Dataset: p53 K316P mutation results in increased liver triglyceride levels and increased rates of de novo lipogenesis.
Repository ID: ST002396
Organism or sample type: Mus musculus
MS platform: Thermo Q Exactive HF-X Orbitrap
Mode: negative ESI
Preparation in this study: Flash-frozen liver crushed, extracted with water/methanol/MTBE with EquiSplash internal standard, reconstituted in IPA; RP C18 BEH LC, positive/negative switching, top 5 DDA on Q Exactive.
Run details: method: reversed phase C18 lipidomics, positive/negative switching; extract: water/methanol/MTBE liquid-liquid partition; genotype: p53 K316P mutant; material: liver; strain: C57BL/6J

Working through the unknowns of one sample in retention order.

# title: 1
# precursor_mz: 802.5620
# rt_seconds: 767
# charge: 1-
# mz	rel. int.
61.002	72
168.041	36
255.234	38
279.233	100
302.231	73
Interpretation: A weak lead: PC 34:2, C42H80NO8P, [M+HCOO]-.

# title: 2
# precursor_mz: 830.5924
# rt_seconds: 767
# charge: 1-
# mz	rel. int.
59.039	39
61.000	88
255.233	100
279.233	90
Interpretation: Likely the lipid PC 36:2 (C44H84NO8P, [M+HCOO]-). (p = 0.82)

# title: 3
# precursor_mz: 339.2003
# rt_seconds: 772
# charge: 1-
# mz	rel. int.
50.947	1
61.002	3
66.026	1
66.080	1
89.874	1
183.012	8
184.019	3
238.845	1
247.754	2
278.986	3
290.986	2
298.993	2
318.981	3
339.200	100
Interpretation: Likely formula C19H32O3S ([M-H]-, ion C19H31O3S-).

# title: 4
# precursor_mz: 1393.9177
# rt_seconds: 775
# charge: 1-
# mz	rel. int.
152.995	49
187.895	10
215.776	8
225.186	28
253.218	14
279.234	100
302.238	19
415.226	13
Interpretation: A weak lead: CL 68:7, C77H136O17P2, [M-H]-. A better scan would help confirm this. (p = 0.67)

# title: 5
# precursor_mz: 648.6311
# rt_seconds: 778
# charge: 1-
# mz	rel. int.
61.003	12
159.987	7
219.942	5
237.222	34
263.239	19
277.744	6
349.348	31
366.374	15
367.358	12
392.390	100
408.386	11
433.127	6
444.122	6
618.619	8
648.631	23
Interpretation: A weak lead: Cer 42:1;O2, C42H83NO3, [M-H]-. (p = 0.57)

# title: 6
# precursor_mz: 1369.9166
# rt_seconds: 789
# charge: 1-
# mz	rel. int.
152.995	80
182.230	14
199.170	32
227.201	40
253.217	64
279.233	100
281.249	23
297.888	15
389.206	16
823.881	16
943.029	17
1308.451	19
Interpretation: Likely formula C75H136O17P2 ([M-H]-, ion C75H135O17P2-).

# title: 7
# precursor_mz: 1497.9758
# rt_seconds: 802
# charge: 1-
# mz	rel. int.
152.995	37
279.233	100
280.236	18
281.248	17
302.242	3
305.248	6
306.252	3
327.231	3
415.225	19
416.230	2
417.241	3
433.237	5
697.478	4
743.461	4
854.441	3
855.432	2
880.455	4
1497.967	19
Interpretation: Ion formula probably C85H141O17P2-. The selected precursor is its M+2 isotope peak. (p = 0.74)

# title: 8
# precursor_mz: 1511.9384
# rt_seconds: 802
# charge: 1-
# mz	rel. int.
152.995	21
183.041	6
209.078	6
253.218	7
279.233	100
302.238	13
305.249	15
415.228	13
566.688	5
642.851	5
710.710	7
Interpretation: Ion formula probably C79H140F3O19P2-. Another ion of the same compound would help confirm this. (p = 0.58)

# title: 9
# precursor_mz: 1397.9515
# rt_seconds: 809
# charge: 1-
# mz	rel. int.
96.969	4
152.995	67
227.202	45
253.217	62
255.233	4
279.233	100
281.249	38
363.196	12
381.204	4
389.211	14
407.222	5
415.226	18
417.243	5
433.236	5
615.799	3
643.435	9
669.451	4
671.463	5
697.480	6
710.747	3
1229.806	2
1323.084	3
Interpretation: A weak lead: CL 68:5, C77H140O17P2, [M-H]-. (p = 0.53)

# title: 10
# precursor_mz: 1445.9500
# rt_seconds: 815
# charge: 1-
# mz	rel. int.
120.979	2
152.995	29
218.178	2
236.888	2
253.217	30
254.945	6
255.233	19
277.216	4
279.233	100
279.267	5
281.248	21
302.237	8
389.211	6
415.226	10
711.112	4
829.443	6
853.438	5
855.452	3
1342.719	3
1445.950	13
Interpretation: Ion formula probably C79H140NaO17P2-. Another ion of the same compound would help confirm this. (p = 0.71)

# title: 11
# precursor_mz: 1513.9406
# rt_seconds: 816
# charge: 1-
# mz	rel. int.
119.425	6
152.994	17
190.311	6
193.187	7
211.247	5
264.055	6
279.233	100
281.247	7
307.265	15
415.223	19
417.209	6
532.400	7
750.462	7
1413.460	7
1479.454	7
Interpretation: A weak lead: CL 72:9, C81H140O17P2, [M-H+HCOONa]-. Another ion of the same compound would help confirm this. (p = 0.66)

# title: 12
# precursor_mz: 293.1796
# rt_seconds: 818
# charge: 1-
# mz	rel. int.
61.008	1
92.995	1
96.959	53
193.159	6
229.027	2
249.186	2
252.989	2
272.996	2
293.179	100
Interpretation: Likely formula C14H30O4S ([M-H]-, ion C14H29O4S-).

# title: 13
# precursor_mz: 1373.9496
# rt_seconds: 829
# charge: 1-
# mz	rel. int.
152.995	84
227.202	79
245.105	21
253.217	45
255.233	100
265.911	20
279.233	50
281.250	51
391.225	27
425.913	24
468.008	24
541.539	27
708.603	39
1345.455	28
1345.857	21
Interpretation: Ion formula probably C75H139O17P2-.

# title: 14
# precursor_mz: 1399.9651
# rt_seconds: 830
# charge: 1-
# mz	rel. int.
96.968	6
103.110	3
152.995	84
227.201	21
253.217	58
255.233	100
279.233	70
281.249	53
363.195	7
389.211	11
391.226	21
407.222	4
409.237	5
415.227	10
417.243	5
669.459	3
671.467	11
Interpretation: A weak lead: CL 68:4, C77H142O17P2, [M-H]-. (p = 0.57)

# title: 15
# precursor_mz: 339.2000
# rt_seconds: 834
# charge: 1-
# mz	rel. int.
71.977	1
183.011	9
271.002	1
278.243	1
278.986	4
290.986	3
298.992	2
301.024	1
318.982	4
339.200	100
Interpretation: Likely formula C19H32O3S ([M-H]-, ion C19H31O3S-).

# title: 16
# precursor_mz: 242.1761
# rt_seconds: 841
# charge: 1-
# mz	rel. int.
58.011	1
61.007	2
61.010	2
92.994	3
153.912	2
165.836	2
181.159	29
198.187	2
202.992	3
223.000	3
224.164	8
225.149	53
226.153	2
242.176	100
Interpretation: Precursor loses NH3 to 225.149. Ion formula probably C13H24NO3-. The call may need more than this one scan.

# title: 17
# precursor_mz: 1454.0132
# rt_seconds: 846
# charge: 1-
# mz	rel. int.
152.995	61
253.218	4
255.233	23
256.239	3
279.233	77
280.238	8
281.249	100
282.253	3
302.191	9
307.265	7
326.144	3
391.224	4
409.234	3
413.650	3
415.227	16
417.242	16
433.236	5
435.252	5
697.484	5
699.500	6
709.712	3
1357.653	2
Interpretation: Ion formula probably C81H147O17P2-. The call may need more than this one scan. (p = 0.67)

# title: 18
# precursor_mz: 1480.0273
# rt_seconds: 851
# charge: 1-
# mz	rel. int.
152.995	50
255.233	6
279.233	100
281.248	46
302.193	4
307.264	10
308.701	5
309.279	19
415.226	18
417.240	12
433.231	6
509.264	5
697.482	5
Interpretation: Ion formula probably C83H149O17P2-. A better scan would help confirm this.

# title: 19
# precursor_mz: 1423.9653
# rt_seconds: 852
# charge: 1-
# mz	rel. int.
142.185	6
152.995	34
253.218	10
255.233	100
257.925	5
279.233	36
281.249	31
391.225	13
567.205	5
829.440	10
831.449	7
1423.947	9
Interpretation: A weak lead: CL 70:6, C79H142O17P2, [M-H]-. A better scan would help confirm this. (p = 0.67)

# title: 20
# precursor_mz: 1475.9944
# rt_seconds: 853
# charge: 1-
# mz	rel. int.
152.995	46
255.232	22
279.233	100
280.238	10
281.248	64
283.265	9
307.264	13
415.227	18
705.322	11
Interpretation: Likely formula C83H146O17P2 ([M-H]-, ion C83H145O17P2-).

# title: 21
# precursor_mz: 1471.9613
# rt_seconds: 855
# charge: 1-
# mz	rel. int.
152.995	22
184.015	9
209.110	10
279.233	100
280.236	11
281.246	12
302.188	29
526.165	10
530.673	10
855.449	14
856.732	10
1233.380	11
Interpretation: Likely formula C81H144O17P2 ([M+Na-2H]-, ion C81H142NaO17P2-). Another ion of the same compound would help confirm this. (p = 0.72)

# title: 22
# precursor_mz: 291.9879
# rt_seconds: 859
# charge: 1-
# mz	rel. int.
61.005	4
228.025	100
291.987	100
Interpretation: Ion formula probably C8H4F6NO2S-. (p = 0.50).
Structure candidates for C8H5F6NO2S [M-H]-, most likely first: 0.10 3,5-bis(trifluoromethyl)benzenesulfonamide, NS(=O)(=O)c1cc(C(F)(F)F)cc(C(F)(F)F)c1 | 0.90 not listed
